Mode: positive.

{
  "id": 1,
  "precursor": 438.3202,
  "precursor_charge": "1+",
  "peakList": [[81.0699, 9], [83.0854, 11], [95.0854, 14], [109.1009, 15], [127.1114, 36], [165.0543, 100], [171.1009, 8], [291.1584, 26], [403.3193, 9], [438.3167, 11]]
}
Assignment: Tentative composition C25H44NO5+. (p = 0.51). It comes off at 378 s.

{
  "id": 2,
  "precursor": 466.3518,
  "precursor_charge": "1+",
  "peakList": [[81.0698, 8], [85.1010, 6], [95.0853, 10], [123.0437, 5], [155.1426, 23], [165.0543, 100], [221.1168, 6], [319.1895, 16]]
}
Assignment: Likely formula C27H44O5 ([M+NH4]+, ion C27H48NO5+). (p = 0.83). It comes off at 406 s.

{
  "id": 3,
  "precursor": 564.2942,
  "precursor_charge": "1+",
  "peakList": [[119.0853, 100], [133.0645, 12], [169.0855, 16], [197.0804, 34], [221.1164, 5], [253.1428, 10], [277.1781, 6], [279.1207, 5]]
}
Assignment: Tentative composition C31H43NNaO7+. This ion alone may not settle the call. (p = 0.52). It comes off at 363 s.

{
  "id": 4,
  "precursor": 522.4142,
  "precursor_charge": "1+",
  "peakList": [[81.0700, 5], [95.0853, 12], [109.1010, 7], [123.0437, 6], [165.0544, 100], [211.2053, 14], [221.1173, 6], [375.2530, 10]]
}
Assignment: Tentative composition C31H56NO5+. (p = 0.61). It comes off at 450 s.

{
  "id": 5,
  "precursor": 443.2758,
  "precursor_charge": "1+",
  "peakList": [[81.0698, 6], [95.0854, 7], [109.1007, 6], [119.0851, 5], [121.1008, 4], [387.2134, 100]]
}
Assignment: Losses from the precursor: C4H8 to 387.2134. Tentative composition C25H40NaO5+. (p = 0.63). It comes off at 378 s.

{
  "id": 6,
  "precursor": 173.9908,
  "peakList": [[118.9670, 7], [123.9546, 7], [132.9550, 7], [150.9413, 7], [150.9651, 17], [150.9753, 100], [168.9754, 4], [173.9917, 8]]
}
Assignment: Likely inorganic or metal-containing ion. (p = 0.80). It comes off at 584 s.

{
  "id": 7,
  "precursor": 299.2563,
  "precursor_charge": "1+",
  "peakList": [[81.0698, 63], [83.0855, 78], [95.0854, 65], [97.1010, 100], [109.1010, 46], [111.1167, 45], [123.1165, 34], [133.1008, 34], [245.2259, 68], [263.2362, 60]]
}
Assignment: Losses from the precursor: 2 H2O to 263.2362, 3 H2O to 245.2259. Likely formula C18H34O3 ([M+H]+, ion C18H35O3+). (p = 0.80). It comes off at 369 s.
Ranked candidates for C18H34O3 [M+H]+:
FA 18:1+1O, CCCCCCCCC1OC1CCCCCCCC(=O)O, p=0.31
10-Oxooctadecanoic acid, CCCCCCCCC(=O)CCCCCCCCC(=O)O, p=0.05
12-Oxooctadecanoic acid, CCCCCCC(=O)CCCCCCCCCCC(=O)O, p=0.04
not listed, p=0.60

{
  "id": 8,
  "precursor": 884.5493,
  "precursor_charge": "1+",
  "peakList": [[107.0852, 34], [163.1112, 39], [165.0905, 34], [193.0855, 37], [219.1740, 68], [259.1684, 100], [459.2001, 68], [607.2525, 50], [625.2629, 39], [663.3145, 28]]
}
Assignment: Tentative composition C50H78NO12+. (p = 0.63). It comes off at 409 s.

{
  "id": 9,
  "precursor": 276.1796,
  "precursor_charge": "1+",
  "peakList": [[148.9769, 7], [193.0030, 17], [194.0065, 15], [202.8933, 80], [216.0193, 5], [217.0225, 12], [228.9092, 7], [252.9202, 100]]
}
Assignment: Tentative composition C13H26NO5+. Much of the strong signal is not assigned to this ion. It comes off at 583 s.

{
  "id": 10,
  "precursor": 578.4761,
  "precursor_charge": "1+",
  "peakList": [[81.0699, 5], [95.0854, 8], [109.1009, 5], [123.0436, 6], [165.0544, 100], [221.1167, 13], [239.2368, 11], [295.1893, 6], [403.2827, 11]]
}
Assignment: Likely formula C35H60O5 ([M+NH4]+, ion C35H64NO5+). (p = 0.85). It comes off at 466 s.

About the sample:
Sample origin: Homo sapiens
Instrument: Q Exactive
Method: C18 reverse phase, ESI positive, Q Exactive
Material: tooth powder
Extract: methanol-water (1:1)
Clinical group: no disease reported
Study: phase2 1000 teeth
Repository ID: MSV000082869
